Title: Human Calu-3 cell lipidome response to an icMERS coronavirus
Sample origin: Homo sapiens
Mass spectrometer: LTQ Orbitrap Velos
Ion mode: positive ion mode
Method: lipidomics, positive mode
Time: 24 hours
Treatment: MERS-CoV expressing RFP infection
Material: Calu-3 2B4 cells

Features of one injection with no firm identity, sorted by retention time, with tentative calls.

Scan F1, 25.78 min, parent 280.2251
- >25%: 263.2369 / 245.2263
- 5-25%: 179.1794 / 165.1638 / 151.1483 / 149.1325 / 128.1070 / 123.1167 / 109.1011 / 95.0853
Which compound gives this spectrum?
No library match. No confident formula. Fragments with one fitting formula: 165.1638 C12H21+, 128.1070 C7H14NO+, 123.1167 C9H15+, 109.1011 C8H13+, 95.0853 C7H11+.

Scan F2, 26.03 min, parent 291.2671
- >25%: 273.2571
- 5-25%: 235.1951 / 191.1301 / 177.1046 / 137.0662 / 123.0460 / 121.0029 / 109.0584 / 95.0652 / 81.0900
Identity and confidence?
Ion C20H35O+, likely [M+H]+ of C20H34O; structure open.
Ranked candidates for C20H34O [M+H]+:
  Manoyl oxide, C=CC1(C)CCC2C(C)(CCC3C(C)(C)CCCC32C)O1, p=0.15
  none of these, p=0.85
Peaks:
  273.2571: C20H33+ (loss of H2O)

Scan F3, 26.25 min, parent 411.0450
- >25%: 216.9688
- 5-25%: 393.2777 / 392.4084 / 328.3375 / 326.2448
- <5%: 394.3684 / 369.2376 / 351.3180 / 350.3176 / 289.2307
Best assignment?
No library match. Tentative formulas, best first: C17H16O10P+ (25% of fragment height); C18H16ClO9+ (25% of fragment height).
